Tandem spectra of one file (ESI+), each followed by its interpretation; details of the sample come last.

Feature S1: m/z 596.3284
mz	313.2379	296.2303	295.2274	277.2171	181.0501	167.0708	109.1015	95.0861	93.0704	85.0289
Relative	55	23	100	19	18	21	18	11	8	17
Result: Ion formula probably C27H50NO13+. (p = 0.71). RT 963 s.
Assigned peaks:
  85.0289: C4H5O2+
  93.0704: C7H9+
  95.0861: C7H11+
  109.1015: C8H13+
  167.0708: C9H11O3+
  181.0501: C9H9O4+
  277.2171: C18H29O2+
  295.2274: C18H31O3+

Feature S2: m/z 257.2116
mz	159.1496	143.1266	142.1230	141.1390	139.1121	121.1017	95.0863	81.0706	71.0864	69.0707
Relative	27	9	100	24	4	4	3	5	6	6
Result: Ion formula probably C15H29O3+. This ion alone may not settle the call. Some main peaks are unassigned, so the spectrum may be mixed. RT 966 s.

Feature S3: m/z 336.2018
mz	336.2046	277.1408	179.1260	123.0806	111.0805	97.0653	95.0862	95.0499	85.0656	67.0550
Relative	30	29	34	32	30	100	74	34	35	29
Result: Likely formula C15H26O7 ([M+NH4]+, ion C15H30NO7+). This scan alone may not settle the call. (p = 0.78). RT 971 s.
Assigned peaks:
  67.0550: C5H7+
  85.0656: C5H9O+
  95.0499: C6H7O+
  95.0862: C7H11+
  97.0653: C6H9O+
  111.0805: C7H11O+
  123.0806: C8H11O+
  336.2046: C15H30NO7+ precursor

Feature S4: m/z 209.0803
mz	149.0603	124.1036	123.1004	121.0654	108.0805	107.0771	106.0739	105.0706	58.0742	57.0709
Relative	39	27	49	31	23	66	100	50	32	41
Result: Neutral losses: C2H4O2 to 149.0603. By mass alone: 121.0654 C8H9O+, 105.0706 C8H9+. RT 973 s.

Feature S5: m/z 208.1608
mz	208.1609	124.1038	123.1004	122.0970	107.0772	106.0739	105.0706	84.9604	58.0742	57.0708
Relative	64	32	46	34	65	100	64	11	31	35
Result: Unknown. RT 974 s.

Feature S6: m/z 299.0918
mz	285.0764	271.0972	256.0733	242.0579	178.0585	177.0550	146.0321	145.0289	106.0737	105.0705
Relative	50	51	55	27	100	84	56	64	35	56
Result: Ion formula probably C17H15O5+. (p = 0.90). RT 981 s.
Assigned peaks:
  105.0705: C8H9+
  145.0289: C9H5O2+
  177.0550: C10H9O3+
  242.0579: C14H10O4+•
  271.0972: C16H15O4+ (loss of CO)
  285.0764: C16H13O5+ (loss of CH2)

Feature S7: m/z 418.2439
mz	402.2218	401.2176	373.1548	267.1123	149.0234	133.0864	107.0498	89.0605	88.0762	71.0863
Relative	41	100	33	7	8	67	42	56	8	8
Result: Ion formula probably C20H36NO8+. RT 987 s.

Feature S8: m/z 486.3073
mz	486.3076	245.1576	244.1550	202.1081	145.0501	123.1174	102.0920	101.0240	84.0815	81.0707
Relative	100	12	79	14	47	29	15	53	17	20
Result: Ion formula probably C25H44NO8+. (p = 0.73). RT 989 s.
Structure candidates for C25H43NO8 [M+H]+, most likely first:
  CC(C)OC(=O)CCC(=O)OCCN1C(C)(C)CC(OC(=O)CCC(=O)OC(C)C)CC1(C)C (in silico) (0.11)
  not listed (0.89)
Assigned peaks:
  81.0707: C6H9+
  84.0815: C5H10N+
  101.0240: C4H5O3+
  102.0920: C5H12NO+
  123.1174: C9H15+
  145.0501: C6H9O4+
  202.1081: C9H16NO4+
  244.1550: C12H22NO4+
  486.3076: C25H44NO8+ precursor

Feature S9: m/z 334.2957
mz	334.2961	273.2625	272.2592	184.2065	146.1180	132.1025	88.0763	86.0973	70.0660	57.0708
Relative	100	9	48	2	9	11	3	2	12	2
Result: [M+H]+ of C18H39NO4; a weak lead is 2-[2-[decyl-[2-(2-hydroxyethoxy)ethyl]amino]ethoxy]ethanol, CCCCCCCCCCN(CCOCCO)CCOCCO or something close to it. (p = 0.61). RT 991 s.
Structure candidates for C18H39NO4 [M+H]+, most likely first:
  2-[2-[decyl-[2-(2-hydroxyethoxy)ethyl]amino]ethoxy]ethanol, CCCCCCCCCCN(CCOCCO)CCOCCO (0.61)
  not listed (0.39)
Assigned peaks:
  57.0708: C4H9+
  70.0660: C4H8N+
  86.0973: C5H12N+
  88.0763: C4H10NO+
  132.1025: C6H14NO2+
  146.1180: C7H16NO2+
  184.2065: C12H26N+
  272.2592: C16H34NO2+ (loss of C2H6O2)
  334.2961: C18H40NO4+ precursor

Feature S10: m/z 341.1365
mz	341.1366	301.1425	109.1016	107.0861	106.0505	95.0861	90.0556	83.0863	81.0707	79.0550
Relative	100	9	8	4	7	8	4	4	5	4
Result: Ion formula probably C18H22NaO5+. (p = 0.54). RT 997 s.
Assigned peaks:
  79.0550: C6H7+
  81.0707: C6H9+
  83.0863: C6H11+
  95.0861: C7H11+
  107.0861: C8H11+
  109.1016: C8H13+
  341.1366: C18H22NaO5+ precursor

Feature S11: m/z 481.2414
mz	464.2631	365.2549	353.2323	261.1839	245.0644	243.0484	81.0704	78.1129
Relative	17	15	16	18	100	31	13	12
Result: Likely formula C23H38O9 ([M+Na]+, ion C23H38NaO9+). (p = 0.89). RT 1004 s.
Assigned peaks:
  81.0704: C6H9+
  243.0484: C8H12NaO7+
  245.0644: C8H14NaO7+
  261.1839: C15H26NaO2+
  353.2323: C18H34NaO5+

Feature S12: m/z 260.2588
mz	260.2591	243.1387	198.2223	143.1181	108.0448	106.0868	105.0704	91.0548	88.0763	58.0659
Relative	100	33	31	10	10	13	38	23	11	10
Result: Likely formula C15H33NO2 ([M+H]+, ion C15H34NO2+). RT 1005 s.

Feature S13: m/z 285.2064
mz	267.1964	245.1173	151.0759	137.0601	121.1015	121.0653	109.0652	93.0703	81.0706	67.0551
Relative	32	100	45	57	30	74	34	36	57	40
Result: The ion is C16H29O4+. (p = 1.00). RT 1006 s.
Assigned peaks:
  67.0551: C5H7+
  81.0706: C6H9+
  93.0703: C7H9+
  109.0652: C7H9O+
  121.0653: C8H9O+
  121.1015: C9H13+
  137.0601: C8H9O2+
  151.0759: C9H11O2+
  267.1964: C16H27O3+ (loss of H2O)

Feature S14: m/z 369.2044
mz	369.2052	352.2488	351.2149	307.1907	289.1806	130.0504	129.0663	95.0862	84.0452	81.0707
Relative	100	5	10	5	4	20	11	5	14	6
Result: By mass alone: 130.0504 C5H8NO3+, 129.0663 C5H9N2O2+, 95.0862 C7H11+, 84.0452 C4H6NO+, 81.0707 C6H9+. RT 1008 s.

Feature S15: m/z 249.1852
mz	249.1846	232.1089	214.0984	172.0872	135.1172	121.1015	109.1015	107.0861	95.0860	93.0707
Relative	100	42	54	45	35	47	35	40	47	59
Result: By mass alone: 135.1172 C10H15+, 121.1015 C9H13+, 109.1015 C8H13+, 107.0861 C8H11+, 95.0860 C7H11+, 93.0707 C7H9+. RT 1012 s.

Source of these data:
Organism or sample type: Cyrtopodium glutiniferum
Mass spectrometer: Q Exactive Plus
Preparation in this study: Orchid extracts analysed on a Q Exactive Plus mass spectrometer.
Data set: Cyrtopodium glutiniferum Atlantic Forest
